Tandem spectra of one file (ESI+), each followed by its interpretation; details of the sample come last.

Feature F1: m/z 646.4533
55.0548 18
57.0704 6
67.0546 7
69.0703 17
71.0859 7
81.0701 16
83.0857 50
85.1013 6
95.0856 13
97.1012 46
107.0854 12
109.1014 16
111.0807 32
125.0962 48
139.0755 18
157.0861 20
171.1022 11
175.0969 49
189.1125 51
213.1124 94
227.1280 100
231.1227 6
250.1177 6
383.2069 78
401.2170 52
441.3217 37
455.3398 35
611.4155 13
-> Ion formula probably C34H64NO10+. Retention 8.2 min.
Annotated peaks: 55.0548 = C4H7+ | 57.0704 = C4H9+ | 67.0546 = C5H7+ | 69.0703 = C5H9+ | 71.0859 = C5H11+ | 81.0701 = C6H9+ | 83.0857 = C6H11+ | 85.1013 = C6H13+ | 95.0856 = C7H11+ | 97.1012 = C7H13+ | 107.0854 = C8H11+ | 109.1014 = C8H13+ | 111.0807 = C7H11O+ | 125.0962 = C8H13O+ | 139.0755 = C8H11O2+ | 157.0861 = C8H13O3+ | 171.1022 = C9H15O3+ | 175.0969 = C8H15O4+ | 189.1125 = C9H17O4+ | 213.1124 = C11H17O4+ | 227.1280 = C12H19O4+ | 231.1227 = C11H19O5+ | 401.2170 = C20H33O8+ | 441.3217 = C25H45O6+ | 611.4155 = C34H59O9+ loss of H2O + NH3

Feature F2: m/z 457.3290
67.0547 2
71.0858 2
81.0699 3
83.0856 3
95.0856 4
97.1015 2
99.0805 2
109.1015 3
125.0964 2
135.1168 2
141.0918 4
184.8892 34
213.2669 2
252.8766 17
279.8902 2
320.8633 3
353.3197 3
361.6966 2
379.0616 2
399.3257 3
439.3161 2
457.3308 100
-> The ion is C27H46NaO4+. This ion alone may not settle the call. Retention 8.2 min.

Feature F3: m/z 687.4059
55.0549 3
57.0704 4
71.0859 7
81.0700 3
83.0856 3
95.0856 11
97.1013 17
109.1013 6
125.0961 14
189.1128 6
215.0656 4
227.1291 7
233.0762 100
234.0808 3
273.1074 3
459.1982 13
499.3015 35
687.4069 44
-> By mass alone: 109.1013 C8H13+, 97.1013 C7H13+, 95.0856 C7H11+, 71.0859 C5H11+. Retention 8.4 min.

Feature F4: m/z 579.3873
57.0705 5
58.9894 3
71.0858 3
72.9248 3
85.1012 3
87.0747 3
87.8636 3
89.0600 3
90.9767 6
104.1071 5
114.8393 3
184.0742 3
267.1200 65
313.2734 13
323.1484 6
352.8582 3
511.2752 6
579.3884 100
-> Ion formula probably C31H56NaO8+. Retention 8.3 min.
Annotated peaks: 57.0705 = C4H9+ | 71.0858 = C5H11+ | 85.1012 = C6H13+ | 267.1200 = C12H20NaO5+ | 313.2734 = C19H37O3+ | 323.1484 = C15H24NaO6+ | 579.3884 = C31H56NaO8+ precursor

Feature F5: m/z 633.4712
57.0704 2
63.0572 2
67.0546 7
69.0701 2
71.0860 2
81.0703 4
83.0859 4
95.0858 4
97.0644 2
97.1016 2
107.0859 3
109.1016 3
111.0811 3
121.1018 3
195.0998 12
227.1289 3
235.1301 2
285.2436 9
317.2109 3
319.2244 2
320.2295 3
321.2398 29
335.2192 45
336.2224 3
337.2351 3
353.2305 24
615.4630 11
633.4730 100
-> Likely formula C36H66O7 ([M+Na]+, ion C36H66NaO7+). Class: Fatty Acyls. Estimated probability 0.81. Retention 8.2 min.
Annotated peaks: 57.0704 = C4H9+ | 67.0546 = C5H7+ | 69.0701 = C5H9+ | 71.0860 = C5H11+ | 81.0703 = C6H9+ | 83.0859 = C6H11+ | 95.0858 = C7H11+ | 97.0644 = C6H9O+ | 97.1016 = C7H13+ | 107.0859 = C8H11+ | 109.1016 = C8H13+ | 111.0811 = C7H11O+ | 121.1018 = C9H13+ | 195.0998 = C9H16NaO3+ | 227.1289 = C12H19O4+ | 235.1301 = C12H20NaO3+ | 285.2436 = C17H33O3+ | 317.2109 = C20H29O3+ | 319.2244 = C18H32NaO3+ | 321.2398 = C18H34NaO3+ | 335.2192 = C18H32NaO4+ | 337.2351 = C18H34NaO4+ | 353.2305 = C18H34NaO5+ | 615.4630 = C36H64NaO6+ loss of H2O | 633.4730 = C36H66NaO7+ precursor
Structure candidates for C36H66O7 [M+Na]+, most likely first: CCCCCC=CCC(O)C(O)CCCCCCCC(=O)OOC(=O)CCCCCCCC=CCC(O)CCCCCC (in silico): 15% | CCCCCCC(O)CC=CCCCCCCCC(=O)OOOC(=O)CCCCCCCC=CCC(O)CCCCCC: 6% | not listed: 79%

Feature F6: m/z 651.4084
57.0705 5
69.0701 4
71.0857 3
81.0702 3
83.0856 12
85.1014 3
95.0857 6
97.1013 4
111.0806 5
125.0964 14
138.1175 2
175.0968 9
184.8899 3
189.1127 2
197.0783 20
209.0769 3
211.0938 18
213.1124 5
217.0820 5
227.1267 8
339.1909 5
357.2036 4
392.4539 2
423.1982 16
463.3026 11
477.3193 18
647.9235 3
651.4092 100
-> Ion formula probably C34H60NaO10+. Retention 8.2 min.
Annotated peaks: 57.0705 = C4H9+ | 69.0701 = C5H9+ | 71.0857 = C5H11+ | 81.0702 = C6H9+ | 83.0856 = C6H11+ | 85.1014 = C6H13+ | 95.0857 = C7H11+ | 97.1013 = C7H13+ | 111.0806 = C7H11O+ | 125.0964 = C8H13O+ | 175.0968 = C8H15O4+ | 189.1127 = C9H17O4+ | 197.0783 = C8H14NaO4+ | 211.0938 = C9H16NaO4+ | 213.1124 = C11H17O4+ | 227.1267 = C10H20NaO4+ | 357.2036 = C20H30NaO4+ | 423.1982 = C20H32NaO8+ | 463.3026 = C25H44NaO6+ | 651.4092 = C34H60NaO10+ precursor

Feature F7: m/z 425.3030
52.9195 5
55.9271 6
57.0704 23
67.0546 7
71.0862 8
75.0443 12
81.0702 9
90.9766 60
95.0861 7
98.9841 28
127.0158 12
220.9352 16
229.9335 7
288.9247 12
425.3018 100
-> Ion formula probably C21H46O6P+. Estimated probability 0.54. Retention 8.1 min.
Annotated peaks: 57.0704 = C4H9+ | 67.0546 = C5H7+ | 71.0862 = C5H11+ | 75.0443 = C3H7O2+ | 81.0702 = C6H9+ | 95.0861 = C7H11+ | 98.9841 = H4O4P+ | 127.0158 = C2H8O4P+ | 425.3018 = C21H46O6P+ precursor
Structure candidates for C21H45O6P [M+H]+, most likely first: 2,3-dihydroxypropyl 16-methylheptadecyl hydrogen phosphate, CC(C)CCCCCCCCCCCCCCCOP(=O)(O)OCC(O)CO: 13% | 2,3-dihydroxypropyl octadecyl hydrogen phosphate, CCCCCCCCCCCCCCCCCCOP(=O)(O)OCC(O)CO: 5% | not listed: 82%

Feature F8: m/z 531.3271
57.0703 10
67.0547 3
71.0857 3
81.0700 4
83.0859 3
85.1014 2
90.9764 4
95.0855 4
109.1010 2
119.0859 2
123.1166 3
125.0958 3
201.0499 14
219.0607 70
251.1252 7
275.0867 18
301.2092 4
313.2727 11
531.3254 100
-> By mass alone: 95.0855 C7H11+, 81.0700 C6H9+, 57.0703 C4H9+. Retention 8.2 min.

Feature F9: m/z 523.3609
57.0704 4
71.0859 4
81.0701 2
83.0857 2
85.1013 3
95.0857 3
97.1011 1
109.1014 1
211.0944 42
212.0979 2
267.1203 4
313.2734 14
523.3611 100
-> Ion formula probably C28H52NaO7+. Retention 8.3 min.
Annotated peaks: 57.0704 = C4H9+ | 71.0859 = C5H11+ | 81.0701 = C6H9+ | 83.0857 = C6H11+ | 85.1013 = C6H13+ | 95.0857 = C7H11+ | 211.0944 = C9H16NaO4+ | 267.1203 = C12H20NaO5+ | 313.2734 = C19H37O3+ | 523.3611 = C28H52NaO7+ precursor

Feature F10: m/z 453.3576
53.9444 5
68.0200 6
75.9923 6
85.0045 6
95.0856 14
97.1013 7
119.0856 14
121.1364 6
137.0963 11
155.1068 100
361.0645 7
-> Ion formula probably C27H49O5+. Estimated probability 0.83. Retention 8.4 min.
Annotated peaks: 95.0856 = C7H11+ | 97.1013 = C7H13+ | 119.0856 = C9H11+ | 137.0963 = C9H13O+ | 155.1068 = C9H15O2+

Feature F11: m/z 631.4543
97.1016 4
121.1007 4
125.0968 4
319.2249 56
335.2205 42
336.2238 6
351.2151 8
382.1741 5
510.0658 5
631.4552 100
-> Likely formula C36H64O7 ([M+Na]+, ion C36H64NaO7+). Estimated probability 0.79. Retention 8.3 min.
Annotated peaks: 97.1016 = C7H13+ | 121.1007 = C9H13+ | 125.0968 = C8H13O+ | 319.2249 = C18H32NaO3+ | 631.4552 = C36H64NaO7+ precursor

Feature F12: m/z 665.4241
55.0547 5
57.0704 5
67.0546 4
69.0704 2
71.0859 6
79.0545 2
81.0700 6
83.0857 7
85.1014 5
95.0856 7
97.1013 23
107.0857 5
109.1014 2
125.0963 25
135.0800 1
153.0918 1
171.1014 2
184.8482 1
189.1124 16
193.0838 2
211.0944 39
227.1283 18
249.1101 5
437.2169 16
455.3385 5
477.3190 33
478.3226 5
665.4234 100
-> Ion formula probably C35H62NaO10+. Retention 8.3 min.
Annotated peaks: 55.0547 = C4H7+ | 57.0704 = C4H9+ | 67.0546 = C5H7+ | 69.0704 = C5H9+ | 71.0859 = C5H11+ | 79.0545 = C6H7+ | 81.0700 = C6H9+ | 83.0857 = C6H11+ | 85.1014 = C6H13+ | 95.0856 = C7H11+ | 97.1013 = C7H13+ | 107.0857 = C8H11+ | 109.1014 = C8H13+ | 125.0963 = C8H13O+ | 171.1014 = C9H15O3+ | 189.1124 = C9H17O4+ | 193.0838 = C9H14NaO3+ | 211.0944 = C9H16NaO4+ | 227.1283 = C12H19O4+ | 249.1101 = C12H18NaO4+ | 437.2169 = C21H34NaO8+ | 455.3385 = C26H47O6+ | 665.4234 = C35H62NaO10+ precursor

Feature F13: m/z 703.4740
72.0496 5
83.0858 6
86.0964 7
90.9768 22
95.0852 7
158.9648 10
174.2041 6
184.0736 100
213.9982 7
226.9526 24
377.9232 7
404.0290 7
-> By mass alone: 95.0852 C7H11+, 86.0964 C5H12N+, 83.0858 C6H11+. Retention 8.4 min.

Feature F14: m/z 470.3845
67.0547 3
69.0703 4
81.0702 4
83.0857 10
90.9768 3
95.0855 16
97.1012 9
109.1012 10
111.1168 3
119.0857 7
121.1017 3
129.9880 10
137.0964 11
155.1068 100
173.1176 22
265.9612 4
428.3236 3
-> Ion formula probably C27H52NO5+. Estimated probability 0.55. Retention 8.4 min.
Annotated peaks: 83.0857 = C6H11+ | 95.0855 = C7H11+ | 97.1012 = C7H13+ | 109.1012 = C8H13+ | 119.0857 = C9H11+ | 137.0964 = C9H13O+ | 155.1068 = C9H15O2+ | 173.1176 = C9H17O3+

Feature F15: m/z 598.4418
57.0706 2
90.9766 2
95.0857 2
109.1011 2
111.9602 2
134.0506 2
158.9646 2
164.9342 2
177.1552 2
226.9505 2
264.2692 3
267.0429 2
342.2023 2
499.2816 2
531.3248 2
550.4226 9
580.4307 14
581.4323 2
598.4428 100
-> Ion formula probably C32H60N3O7+. Estimated probability 0.62. Retention 8.3 min.
Annotated peaks: 57.0706 = C4H9+ | 95.0857 = C7H11+ | 109.1011 = C8H13+ | 264.2692 = C18H34N+ | 342.2023 = C16H28N3O5+ | 550.4226 = C31H56N3O5+ loss of CH4O2 | 580.4307 = C32H58N3O6+ loss of H2O | 598.4428 = C32H60N3O7+ precursor

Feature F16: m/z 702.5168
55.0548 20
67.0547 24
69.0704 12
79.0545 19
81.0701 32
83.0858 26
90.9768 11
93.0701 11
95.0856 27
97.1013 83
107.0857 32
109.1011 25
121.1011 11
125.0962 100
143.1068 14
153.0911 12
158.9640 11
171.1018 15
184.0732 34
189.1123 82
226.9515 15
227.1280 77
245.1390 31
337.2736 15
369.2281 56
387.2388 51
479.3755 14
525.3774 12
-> By mass alone: 143.1068 C8H15O2+, 125.0962 C8H13O+, 121.1011 C9H13+, 109.1011 C8H13+, 107.0857 C8H11+, 97.1013 C7H13+, 95.0856 C7H11+, 93.0701 C7H9+, 83.0858 C6H11+, 81.0701 C6H9+, 79.0545 C6H7+, 69.0704 C5H9+, 67.0547 C5H7+, 55.0548 C4H7+. Candidate ion formulas, none certain: C38H72NO10+, score 0.36. Retention 8.2 min.

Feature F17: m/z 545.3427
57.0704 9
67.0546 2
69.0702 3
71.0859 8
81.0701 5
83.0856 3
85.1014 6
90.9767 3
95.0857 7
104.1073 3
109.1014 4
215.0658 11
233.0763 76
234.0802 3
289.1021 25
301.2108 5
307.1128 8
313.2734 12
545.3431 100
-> By mass alone: 109.1014 C8H13+, 95.0857 C7H11+, 85.1014 C6H13+, 81.0701 C6H9+, 71.0859 C5H11+, 57.0704 C4H9+. Retention 8.3 min.

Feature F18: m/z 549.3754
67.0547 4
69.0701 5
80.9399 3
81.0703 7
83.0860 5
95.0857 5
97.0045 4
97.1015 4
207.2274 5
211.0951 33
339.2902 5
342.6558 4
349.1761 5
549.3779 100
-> By mass alone: 97.1015 C7H13+, 95.0857 C7H11+, 83.0860 C6H11+, 81.0703 C6H9+, 69.0701 C5H9+, 67.0547 C5H7+. Candidate ion formulas, none certain: C30H54NaO7+, score 0.25. Retention 8.4 min.

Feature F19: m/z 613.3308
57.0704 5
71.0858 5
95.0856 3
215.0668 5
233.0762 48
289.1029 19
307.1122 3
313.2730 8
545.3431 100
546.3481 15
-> By mass alone: 71.0858 C5H11+, 57.0704 C4H9+. Candidate ion formulas, none certain: C34H49N2O6S+, score 0.10. Retention 8.3 min.
